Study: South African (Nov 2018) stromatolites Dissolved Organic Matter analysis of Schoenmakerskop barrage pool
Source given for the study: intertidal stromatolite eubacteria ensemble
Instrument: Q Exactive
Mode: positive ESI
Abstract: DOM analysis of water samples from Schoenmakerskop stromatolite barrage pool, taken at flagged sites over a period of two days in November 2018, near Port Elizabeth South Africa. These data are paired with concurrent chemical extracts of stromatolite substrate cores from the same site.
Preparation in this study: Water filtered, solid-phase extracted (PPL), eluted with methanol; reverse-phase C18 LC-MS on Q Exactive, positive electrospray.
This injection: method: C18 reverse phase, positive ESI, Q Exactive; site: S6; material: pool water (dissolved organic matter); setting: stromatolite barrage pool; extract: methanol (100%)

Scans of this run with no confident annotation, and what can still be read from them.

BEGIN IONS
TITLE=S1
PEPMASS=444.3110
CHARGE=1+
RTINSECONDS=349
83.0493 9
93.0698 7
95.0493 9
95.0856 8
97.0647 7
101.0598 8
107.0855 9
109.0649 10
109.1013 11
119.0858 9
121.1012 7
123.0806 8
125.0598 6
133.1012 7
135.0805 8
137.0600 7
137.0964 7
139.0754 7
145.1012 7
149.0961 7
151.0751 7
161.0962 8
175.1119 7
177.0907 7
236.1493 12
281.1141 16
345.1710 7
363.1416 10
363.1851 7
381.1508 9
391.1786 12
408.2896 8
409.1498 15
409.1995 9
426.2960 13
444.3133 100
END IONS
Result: Tentative composition C27H42NO4+. This scan alone may not settle the call. (p = 0.88).
Peaks:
83.0493 C5H7O+
93.0698 C7H9+
95.0493 C6H7O+
95.0856 C7H11+
97.0647 C6H9O+
101.0598 C5H9O2+
107.0855 C8H11+
109.0649 C7H9O+
109.1013 C8H13+
119.0858 C9H11+
125.0598 C7H9O2+
135.0805 C9H11O+
137.0600 C8H9O2+
137.0964 C9H13O+
139.0754 C8H11O2+
145.1012 C11H13+
149.0961 C10H13O+
151.0751 C9H11O2+
161.0962 C11H13O+
175.1119 C12H15O+
177.0907 C11H13O2+
408.2896 C27H38NO2+
444.3133 C27H42NO4+ (precursor)

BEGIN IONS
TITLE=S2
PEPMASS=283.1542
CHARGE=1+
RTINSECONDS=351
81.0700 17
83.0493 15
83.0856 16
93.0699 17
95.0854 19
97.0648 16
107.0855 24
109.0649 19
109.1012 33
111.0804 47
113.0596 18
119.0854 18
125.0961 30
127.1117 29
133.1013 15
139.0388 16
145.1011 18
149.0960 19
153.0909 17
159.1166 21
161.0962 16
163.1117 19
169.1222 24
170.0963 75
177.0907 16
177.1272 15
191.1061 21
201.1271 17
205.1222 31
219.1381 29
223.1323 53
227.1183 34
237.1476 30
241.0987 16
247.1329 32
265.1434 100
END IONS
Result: Neutral losses: H2O to 265.1434, 2 H2O to 247.1329, CH2O2 to 237.1476, C2H4O2 to 223.1323. Low-mass fragments fit 170.0963 C12H12N+, 169.1222 C10H17O2+, 163.1117 C11H15O+, 159.1166 C12H15+, 149.0960 C10H13O+, 145.1011 C11H13+, 139.0388 C7H7O3+, 127.1117 C8H15O+, 125.0961 C8H13O+, 119.0854 C9H11+, 113.0596 C6H9O2+, 111.0804 C7H11O+, 109.1012 C8H13+, 109.0649 C7H9O+, 107.0855 C8H11+, 97.0648 C6H9O+, 95.0854 C7H11+, 93.0699 C7H9+, 83.0856 C6H11+, 83.0493 C5H7O+, 81.0700 C6H9+.

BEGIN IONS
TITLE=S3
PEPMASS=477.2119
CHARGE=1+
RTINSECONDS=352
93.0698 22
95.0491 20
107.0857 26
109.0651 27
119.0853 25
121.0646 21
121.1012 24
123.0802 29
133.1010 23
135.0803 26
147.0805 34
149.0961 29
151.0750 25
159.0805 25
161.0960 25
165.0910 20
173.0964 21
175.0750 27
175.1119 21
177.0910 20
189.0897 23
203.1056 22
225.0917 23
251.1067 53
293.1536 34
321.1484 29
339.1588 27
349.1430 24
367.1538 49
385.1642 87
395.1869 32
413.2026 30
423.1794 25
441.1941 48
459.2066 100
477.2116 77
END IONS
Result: C25H33O9+; most likely C25H32O9 as [M+H]+. No structure assigned. (p = 0.80).
Peaks:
93.0698 C7H9+
95.0491 C6H7O+
107.0857 C8H11+
109.0651 C7H9O+
119.0853 C9H11+
121.0646 C8H9O+
135.0803 C9H11O+
147.0805 C10H11O+
149.0961 C10H13O+
151.0750 C9H11O2+
159.0805 C11H11O+
161.0960 C11H13O+
165.0910 C10H13O2+
173.0964 C12H13O+
175.0750 C11H11O2+
175.1119 C12H15O+
177.0910 C11H13O2+
203.1056 C13H15O2+
225.0917 C15H13O2+
251.1067 C17H15O2+
293.1536 C20H21O2+
339.1588 C21H23O4+
349.1430 C22H21O4+
367.1538 C22H23O5+
385.1642 C22H25O6+
423.1794 C25H27O6+
477.2116 C25H33O9+ (precursor)

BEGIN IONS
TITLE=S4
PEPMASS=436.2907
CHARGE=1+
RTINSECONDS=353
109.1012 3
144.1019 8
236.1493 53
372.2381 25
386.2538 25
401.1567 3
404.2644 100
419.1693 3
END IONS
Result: Neutral losses: CH4O to 404.2644. Tentative formulas, best first: C21H42NO8+ 0.89. Under C21H42NO8+: fragments: 404.2644 C20H38NO7+, 386.2538 C20H36NO6+, 372.2381 C19H34NO6+, 236.1493 C10H22NO5+.

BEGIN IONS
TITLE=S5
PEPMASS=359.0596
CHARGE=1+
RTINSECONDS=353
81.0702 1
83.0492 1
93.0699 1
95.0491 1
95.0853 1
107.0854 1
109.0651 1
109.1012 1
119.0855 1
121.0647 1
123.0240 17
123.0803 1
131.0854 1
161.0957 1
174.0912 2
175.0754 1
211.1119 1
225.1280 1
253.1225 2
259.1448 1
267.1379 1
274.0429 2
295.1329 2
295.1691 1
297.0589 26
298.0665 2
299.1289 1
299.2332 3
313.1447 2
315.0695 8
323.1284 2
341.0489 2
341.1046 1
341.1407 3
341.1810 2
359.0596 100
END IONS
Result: C18H13ClFN2O3+; most likely C18H12ClFN2O3 as [M+H]+. No structure assigned. (p = 0.75).
Structure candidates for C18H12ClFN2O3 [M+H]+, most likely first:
Cc1ncc(C(=O)O)n1-c1ccc(Cl)cc1C(=O)c1ccccc1F (10%)
not listed (90%)
Peaks:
81.0702 C6H9+
93.0699 C7H9+
95.0491 C6H7O+
121.0647 C8H9O+
123.0240 C7H4FO+
175.0754 C11H11O2+
274.0429 C15H10ClFNO+
297.0589 C17H11ClFN2+
315.0695 C17H13ClFN2O+
341.0489 C18H11ClFN2O2+
359.0596 C18H13ClFN2O3+ (precursor)

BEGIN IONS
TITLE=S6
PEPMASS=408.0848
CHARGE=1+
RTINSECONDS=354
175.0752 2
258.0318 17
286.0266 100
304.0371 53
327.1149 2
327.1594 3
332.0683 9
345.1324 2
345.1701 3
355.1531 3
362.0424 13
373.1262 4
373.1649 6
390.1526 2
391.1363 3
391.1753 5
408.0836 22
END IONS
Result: Tentatively CCOC(=O)c1c(COCC(=O)O)nc(C)c(C(=O)O)c1-c1ccccc1Cl or a related isomer (C19H18ClNO7, [M+H]+). Class: Benzene and substituted derivatives. (p = 0.52).
Structure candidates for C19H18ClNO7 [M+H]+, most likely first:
CCOC(=O)c1c(COCC(=O)O)nc(C)c(C(=O)O)c1-c1ccccc1Cl (41%)
not listed (59%)
Peaks:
258.0318 C14H9ClNO2+
286.0266 C15H9ClNO3+
304.0371 C15H11ClNO4+
332.0683 C17H15ClNO4+
362.0424 C17H13ClNO6+
408.0836 C19H19ClNO7+ (precursor)

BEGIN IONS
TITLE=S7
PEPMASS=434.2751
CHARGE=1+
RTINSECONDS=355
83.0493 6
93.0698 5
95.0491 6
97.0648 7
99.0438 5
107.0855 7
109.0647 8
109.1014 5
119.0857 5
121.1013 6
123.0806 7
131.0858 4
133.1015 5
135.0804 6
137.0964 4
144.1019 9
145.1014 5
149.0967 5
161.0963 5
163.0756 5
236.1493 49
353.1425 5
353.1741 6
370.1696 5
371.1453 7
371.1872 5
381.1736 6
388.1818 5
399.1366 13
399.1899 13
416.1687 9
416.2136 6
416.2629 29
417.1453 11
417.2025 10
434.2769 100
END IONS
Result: Tentative formulas, best first: C21H40NO8+ 0.84. If right, neutral C21H39NO8, [M+H]+. Under C21H40NO8+: peaks explained: 416.2629 C21H38NO7+, 236.1493 C10H22NO5+, 163.0756 C10H11O2+, 161.0963 C11H13O+, 149.0967 C10H13O+, 145.1014 C11H13+, 144.1019 C7H14NO2+, 137.0964 C9H13O+, 135.0804 C9H11O+, 131.0858 C10H11+, 119.0857 C9H11+, 109.1014 C8H13+, 109.0647 C7H9O+, 107.0855 C8H11+, 99.0438 C5H7O2+, 97.0648 C6H9O+, 95.0491 C6H7O+, 93.0698 C7H9+, 83.0493 C5H7O+.

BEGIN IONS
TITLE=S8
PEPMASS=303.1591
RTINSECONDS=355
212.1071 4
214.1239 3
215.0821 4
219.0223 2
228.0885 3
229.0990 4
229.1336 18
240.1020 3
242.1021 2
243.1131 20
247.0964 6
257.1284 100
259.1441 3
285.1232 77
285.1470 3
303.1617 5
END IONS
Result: Likely metal adduct ion. (p = 0.69)

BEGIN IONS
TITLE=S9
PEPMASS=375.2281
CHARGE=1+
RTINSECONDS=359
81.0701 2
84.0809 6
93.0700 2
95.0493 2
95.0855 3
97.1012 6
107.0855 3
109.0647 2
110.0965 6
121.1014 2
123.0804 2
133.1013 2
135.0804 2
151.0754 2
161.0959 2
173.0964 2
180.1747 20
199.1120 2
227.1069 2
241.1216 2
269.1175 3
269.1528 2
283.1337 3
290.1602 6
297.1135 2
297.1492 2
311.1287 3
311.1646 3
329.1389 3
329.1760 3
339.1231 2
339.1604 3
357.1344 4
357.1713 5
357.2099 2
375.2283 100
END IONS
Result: Low-mass fragments fit 135.0804 C9H11O+, 110.0965 C7H12N+, 109.0647 C7H9O+, 107.0855 C8H11+, 97.1012 C7H13+, 95.0855 C7H11+, 95.0493 C6H7O+, 93.0700 C7H9+, 84.0809 C5H10N+, 81.0701 C6H9+. Commonly read as 84.0809 (lysine or pipecolate immonium), though other structures fit. Tentative formulas, best first: C21H31N2O4+ 0.23.

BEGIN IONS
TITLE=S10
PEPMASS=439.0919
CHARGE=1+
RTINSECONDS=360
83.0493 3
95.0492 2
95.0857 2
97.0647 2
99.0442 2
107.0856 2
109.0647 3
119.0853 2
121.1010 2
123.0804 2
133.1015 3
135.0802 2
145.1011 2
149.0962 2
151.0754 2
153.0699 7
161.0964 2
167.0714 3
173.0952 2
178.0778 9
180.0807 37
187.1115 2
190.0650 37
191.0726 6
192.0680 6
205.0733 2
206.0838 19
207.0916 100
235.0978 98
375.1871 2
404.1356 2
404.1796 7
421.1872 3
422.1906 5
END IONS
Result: Tentative formulas, best first: C17H19N4O8S+ 0.32.

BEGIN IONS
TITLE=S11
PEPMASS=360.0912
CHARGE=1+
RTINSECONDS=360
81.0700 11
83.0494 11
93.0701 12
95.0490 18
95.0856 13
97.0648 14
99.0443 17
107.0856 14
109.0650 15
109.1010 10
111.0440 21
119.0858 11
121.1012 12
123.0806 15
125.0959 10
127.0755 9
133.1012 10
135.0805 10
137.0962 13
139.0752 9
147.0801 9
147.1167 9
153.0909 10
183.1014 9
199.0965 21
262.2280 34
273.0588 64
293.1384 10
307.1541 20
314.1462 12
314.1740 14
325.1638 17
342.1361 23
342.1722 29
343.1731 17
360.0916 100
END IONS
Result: C18H16ClFN3O2+; most likely C18H15ClFN3O2 as [M+H]+. No structure assigned. This scan alone may not settle the call. (p = 0.89).
Peaks:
81.0700 C6H9+
83.0494 C5H7O+
95.0490 C6H7O+
95.0856 C7H11+
97.0648 C6H9O+
99.0443 C5H7O2+
107.0856 C8H11+
109.1010 C8H13+
111.0440 C6H7O2+
125.0959 C8H13O+
127.0755 C7H11O2+
135.0805 C9H11O+
139.0752 C8H11O2+
147.0801 C10H11O+
153.0909 C9H13O2+
273.0588 C15H11ClFN2+
360.0916 C18H16ClFN3O2+ (precursor)

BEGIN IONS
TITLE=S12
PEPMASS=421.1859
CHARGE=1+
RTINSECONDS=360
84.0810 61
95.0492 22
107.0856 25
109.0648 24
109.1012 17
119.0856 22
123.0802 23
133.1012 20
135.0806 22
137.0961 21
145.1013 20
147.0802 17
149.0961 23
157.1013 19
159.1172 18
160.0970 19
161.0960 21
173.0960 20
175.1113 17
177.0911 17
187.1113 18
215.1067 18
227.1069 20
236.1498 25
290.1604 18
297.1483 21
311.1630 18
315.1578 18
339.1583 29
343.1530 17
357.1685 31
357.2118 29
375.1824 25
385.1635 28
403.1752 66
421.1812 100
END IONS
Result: Neutral losses: H2O to 403.1752, 2 H2O to 385.1635, CH2O2 + H2O to 357.1685. Low-mass fragments fit 160.0970 C7H14NO3+, 159.1172 C12H15+, 157.1013 C12H13+, 149.0961 C10H13O+, 145.1013 C11H13+, 137.0961 C9H13O+, 135.0806 C9H11O+, 119.0856 C9H11+, 109.1012 C8H13+, 109.0648 C7H9O+, 107.0856 C8H11+, 95.0492 C6H7O+, 84.0810 C5H10N+. Commonly read as 84.0810 (lysine or pipecolate immonium), though other structures fit. Tentative formulas, best first: C23H25N4O4+ 0.14.

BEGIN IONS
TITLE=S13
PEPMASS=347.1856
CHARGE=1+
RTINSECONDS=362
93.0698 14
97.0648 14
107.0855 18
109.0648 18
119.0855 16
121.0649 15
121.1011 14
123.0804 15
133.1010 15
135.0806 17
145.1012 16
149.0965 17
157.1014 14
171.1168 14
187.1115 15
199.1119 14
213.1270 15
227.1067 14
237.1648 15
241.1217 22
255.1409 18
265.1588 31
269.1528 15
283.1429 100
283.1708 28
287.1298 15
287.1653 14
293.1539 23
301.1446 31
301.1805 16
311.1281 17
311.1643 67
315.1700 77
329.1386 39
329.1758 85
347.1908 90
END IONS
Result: Neutral losses: H2O to 329.1758, 2 H2O to 311.1643, C2H6O to 301.1446, 3 H2O to 293.1539. Low-mass fragments fit 171.1168 C13H15+, 157.1014 C12H13+, 149.0965 C10H13O+, 145.1012 C11H13+, 135.0806 C9H11O+, 121.0649 C8H9O+, 119.0855 C9H11+, 109.0648 C7H9O+, 107.0855 C8H11+, 97.0648 C6H9O+, 93.0698 C7H9+.

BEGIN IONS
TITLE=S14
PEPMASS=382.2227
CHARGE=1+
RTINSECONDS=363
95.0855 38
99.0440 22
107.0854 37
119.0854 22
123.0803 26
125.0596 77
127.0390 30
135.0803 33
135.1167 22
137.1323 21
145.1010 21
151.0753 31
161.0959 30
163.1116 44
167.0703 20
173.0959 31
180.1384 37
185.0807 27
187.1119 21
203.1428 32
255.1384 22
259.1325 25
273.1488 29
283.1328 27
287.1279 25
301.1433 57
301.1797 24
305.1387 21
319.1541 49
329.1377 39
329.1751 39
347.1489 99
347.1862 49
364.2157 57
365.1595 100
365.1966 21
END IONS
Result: Composition C20H32NO6+; not identified further. (p = 0.96).
Peaks:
95.0855 C7H11+
99.0440 C5H7O2+
107.0854 C8H11+
119.0854 C9H11+
125.0596 C7H9O2+
127.0390 C6H7O3+
135.0803 C9H11O+
135.1167 C10H15+
137.1323 C10H17+
145.1010 C11H13+
151.0753 C9H11O2+
161.0959 C11H13O+
163.1116 C11H15O+
167.0703 C9H11O3+
173.0959 C12H13O+
180.1384 C11H18NO+
185.0807 C9H13O4+
187.1119 C13H15O+
203.1428 C14H19O+
255.1384 C17H19O2+
273.1488 C17H21O3+
283.1328 C18H19O3+
287.1279 C17H19O4+
301.1433 C18H21O4+
301.1797 C19H25O3+
305.1387 C17H21O5+
319.1541 C18H23O5+
329.1751 C20H25O4+
347.1862 C20H27O5+
365.1966 C20H29O6+

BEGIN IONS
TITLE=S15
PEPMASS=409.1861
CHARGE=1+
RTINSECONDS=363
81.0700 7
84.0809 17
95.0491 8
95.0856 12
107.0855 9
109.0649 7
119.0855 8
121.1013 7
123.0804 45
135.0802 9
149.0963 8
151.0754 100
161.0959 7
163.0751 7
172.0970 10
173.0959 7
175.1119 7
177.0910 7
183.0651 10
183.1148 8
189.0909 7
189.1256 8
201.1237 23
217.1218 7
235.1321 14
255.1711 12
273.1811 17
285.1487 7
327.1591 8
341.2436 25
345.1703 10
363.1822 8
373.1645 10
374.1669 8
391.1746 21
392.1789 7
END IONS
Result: Neutral losses: H2O to 391.1746, CH2O2 + H2O to 345.1703. Low-mass fragments fit 172.0970 C8H14NO3+, 149.0963 C10H13O+, 135.0802 C9H11O+, 119.0855 C9H11+, 109.0649 C7H9O+, 107.0855 C8H11+, 95.0856 C7H11+, 95.0491 C6H7O+, 84.0809 C5H10N+, 81.0700 C6H9+. Commonly read as 84.0809 (lysine or pipecolate immonium), though other structures fit.

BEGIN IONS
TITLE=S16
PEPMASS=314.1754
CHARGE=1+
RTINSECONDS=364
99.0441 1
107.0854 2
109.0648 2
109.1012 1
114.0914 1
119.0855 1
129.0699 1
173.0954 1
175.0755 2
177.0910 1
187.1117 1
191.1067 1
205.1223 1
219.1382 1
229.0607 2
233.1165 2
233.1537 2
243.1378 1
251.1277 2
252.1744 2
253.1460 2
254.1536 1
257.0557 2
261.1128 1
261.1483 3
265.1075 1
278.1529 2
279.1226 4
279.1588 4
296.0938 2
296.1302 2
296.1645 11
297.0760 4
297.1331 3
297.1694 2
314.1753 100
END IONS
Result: Tentative composition C19H24NO3+. (p = 0.82).
Peaks:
99.0441 C5H7O2+
107.0854 C8H11+
109.0648 C7H9O+
109.1012 C8H13+
114.0914 C6H12NO+
119.0855 C9H11+
129.0699 C10H9+
173.0954 C12H13O+
175.0755 C11H11O2+
177.0910 C11H13O2+
187.1117 C13H15O+
191.1067 C12H15O2+
205.1223 C13H17O2+
219.1382 C14H19O2+
233.1165 C14H17O3+
233.1537 C15H21O2+
243.1378 C16H19O2+
252.1744 C18H22N+
253.1460 C17H19NO+•
254.1536 C17H20NO+
261.1483 C16H21O3+
278.1529 C19H20NO+
296.1645 C19H22NO2+
314.1753 C19H24NO3+ (precursor)
